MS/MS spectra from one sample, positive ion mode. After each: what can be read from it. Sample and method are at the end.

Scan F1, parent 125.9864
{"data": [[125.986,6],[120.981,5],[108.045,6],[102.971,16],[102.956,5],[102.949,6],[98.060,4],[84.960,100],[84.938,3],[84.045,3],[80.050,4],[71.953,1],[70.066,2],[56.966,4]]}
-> Likely calcium adduct ion: CaC3H4NO2+. Estimated probability 0.65. Retention time: 6.1 min.

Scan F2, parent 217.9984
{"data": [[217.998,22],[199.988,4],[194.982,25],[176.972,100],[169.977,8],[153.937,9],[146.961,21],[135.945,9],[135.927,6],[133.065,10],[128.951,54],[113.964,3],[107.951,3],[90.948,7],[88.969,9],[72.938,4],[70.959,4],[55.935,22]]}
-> Likely inorganic or metal-containing ion. Estimated probability 0.80. Retention time: 6.0 min.

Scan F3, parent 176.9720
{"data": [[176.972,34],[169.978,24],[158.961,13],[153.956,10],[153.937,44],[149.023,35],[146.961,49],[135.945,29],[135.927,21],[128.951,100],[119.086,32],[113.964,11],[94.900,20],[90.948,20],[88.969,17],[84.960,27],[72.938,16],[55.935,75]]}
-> Likely inorganic or metal-containing ion. Estimated probability 0.80. Retention time: 6.1 min.

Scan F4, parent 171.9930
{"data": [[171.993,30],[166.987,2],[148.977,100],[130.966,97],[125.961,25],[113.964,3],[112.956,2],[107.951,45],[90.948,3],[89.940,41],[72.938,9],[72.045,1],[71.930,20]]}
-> Likely inorganic or metal-containing ion. Estimated probability 0.80. Retention time: 6.1 min.

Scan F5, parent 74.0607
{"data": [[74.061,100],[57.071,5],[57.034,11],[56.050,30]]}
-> Tentative composition C3H8NO+. Estimated probability 0.89. Retention time: 6.1 min.
Annotated peaks: 56.050 C3H6N+; 57.034 C3H5O+; 74.061 precursor
Candidates for C3H7NO [M+H]+, with the chance of each: 2-aminoprop-2-en-1-ol, C=C(N)CO: 0.15; N-Methylacetamide, CNC(C)=O: 0.11; Propanamide, CCC(N)=O: 0.09; 3-aminoprop-2-en-1-ol, NC=CCO: 0.08; Aminoacetone, CC(=O)CN: 0.07; none of these: 0.50

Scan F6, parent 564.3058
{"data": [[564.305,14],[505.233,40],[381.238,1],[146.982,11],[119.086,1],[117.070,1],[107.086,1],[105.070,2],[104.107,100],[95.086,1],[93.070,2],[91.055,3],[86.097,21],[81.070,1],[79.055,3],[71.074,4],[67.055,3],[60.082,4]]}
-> A weak lead: LPC 20:5, C28H48NO7P, [M+Na]+. Estimated probability 0.51. Retention time: 6.1 min.
Annotated peaks: 86.097 C5H12N+; 104.107 C5H14NO+; 146.982 C2H5NaO4P+; 505.233 C25H39NaO7P+; 564.305 precursor

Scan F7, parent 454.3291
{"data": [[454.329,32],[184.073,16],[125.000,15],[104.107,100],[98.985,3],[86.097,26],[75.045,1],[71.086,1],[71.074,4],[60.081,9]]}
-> Likely the lipid LPC O-14:0 (C22H48NO6P, [M+H]+). Estimated probability 0.81. Retention time: 6.1 min.
Annotated peaks: 60.081 C3H10N+; 86.097 C5H12N+; 104.107 C5H14NO+; 125.000 C2H6O4P+; 184.073 C5H15NO4P+; 454.329 precursor

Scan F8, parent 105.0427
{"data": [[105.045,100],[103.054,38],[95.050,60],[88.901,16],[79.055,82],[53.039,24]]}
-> Small ions: 53.039 C4H5+. No formula scored well. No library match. Retention time: 6.0 min.

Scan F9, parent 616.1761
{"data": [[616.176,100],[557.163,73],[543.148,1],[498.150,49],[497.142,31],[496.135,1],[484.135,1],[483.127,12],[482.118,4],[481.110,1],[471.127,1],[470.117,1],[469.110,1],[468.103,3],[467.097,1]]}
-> Candidate ion formulas, none certain: C40H26NO6+ 0.08. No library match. Retention time: 6.0 min.

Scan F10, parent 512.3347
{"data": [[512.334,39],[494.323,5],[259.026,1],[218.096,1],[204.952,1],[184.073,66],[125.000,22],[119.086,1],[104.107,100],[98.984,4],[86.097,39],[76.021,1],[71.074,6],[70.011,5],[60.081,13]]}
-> A weak lead: LPC 16:0;O, C24H50NO8P, [M+H]+. Estimated probability 0.98. Retention time: 6.1 min.
Annotated peaks: 60.081 C3H10N+; 86.097 C5H12N+; 104.107 C5H14NO+; 125.000 C2H6O4P+; 184.073 C5H15NO4P+; 512.334 precursor

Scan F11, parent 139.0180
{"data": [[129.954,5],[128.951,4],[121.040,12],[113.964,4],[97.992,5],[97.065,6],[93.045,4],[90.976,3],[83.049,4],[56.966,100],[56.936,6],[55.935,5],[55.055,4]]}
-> Likely calcium adduct ion: CaC4H7N2O+. This scan alone may not settle the call. Estimated probability 0.90. Retention time: 6.0 min.

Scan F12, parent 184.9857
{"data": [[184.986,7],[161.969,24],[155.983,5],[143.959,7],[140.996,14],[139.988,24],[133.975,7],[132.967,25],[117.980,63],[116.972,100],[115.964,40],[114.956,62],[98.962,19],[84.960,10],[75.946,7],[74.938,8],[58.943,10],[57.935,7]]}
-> Likely inorganic or metal-containing ion. Estimated probability 0.80. Retention time: 6.1 min.

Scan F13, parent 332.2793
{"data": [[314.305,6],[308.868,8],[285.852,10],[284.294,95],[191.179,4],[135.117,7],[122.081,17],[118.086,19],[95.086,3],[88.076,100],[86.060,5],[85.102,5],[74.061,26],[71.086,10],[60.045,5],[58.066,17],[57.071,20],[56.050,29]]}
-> Tentative composition C18H38NO4+. Estimated probability 0.69. Retention time: 6.1 min.
Annotated peaks: 57.071 C4H9+; 71.086 C5H11+; 85.102 C6H13+; 135.117 C10H15+

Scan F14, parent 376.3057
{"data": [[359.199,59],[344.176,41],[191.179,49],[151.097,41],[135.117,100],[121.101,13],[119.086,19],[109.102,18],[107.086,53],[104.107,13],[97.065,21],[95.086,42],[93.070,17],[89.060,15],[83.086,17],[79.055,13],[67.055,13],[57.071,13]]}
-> Tentative composition C20H42NO5+. Estimated probability 0.56. Retention time: 6.2 min.
Annotated peaks: 57.071 C4H9+; 67.055 C5H7+; 79.055 C6H7+; 83.086 C6H11+; 93.070 C7H9+; 95.086 C7H11+; 97.065 C6H9O+; 104.107 C5H14NO+; 107.086 C8H11+; 109.102 C8H13+; 119.086 C9H11+; 121.101 C9H13+; 135.117 C10H15+; 151.097 C6H15O4+; 191.179 C14H23+

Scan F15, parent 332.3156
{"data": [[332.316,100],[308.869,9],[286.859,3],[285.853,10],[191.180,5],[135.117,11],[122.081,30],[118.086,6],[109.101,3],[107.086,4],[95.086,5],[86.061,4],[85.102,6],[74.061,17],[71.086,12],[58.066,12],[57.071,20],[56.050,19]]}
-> Ion formula C19H42NO3+; adduct and structure open. Likely class: Organonitrogen compounds. This scan alone may not settle the call. Estimated probability 0.95. Retention time: 6.0 min.
Annotated peaks: 56.050 C3H6N+; 57.071 C4H9+; 58.066 C3H8N+; 71.086 C5H11+; 74.061 C3H8NO+; 85.102 C6H13+; 86.061 C4H8NO+; 95.086 C7H11+; 107.086 C8H11+; 109.101 C8H13+; 118.086 C5H12NO2+; 122.081 C4H12NO3+; 135.117 C10H15+; 332.316 precursor
Candidates for C19H42NO3 [M]+, with the chance of each: CCCCCCCCCCCCCCC[N+](O)(CCO)CCO (in silico): 0.11; none of these: 0.89

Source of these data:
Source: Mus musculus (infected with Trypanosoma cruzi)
MS platform: Q Exactive
Preparation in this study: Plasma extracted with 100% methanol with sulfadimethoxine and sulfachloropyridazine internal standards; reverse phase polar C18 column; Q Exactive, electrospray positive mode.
Sample metadata: extract: methanol (100%); treatment: untreated; material: blood plasma; health: acute Chagas disease; latitude and longitude as deposited: 35.19 N, 97.44 W; method: polar C18, positive mode, Q Exactive
Project: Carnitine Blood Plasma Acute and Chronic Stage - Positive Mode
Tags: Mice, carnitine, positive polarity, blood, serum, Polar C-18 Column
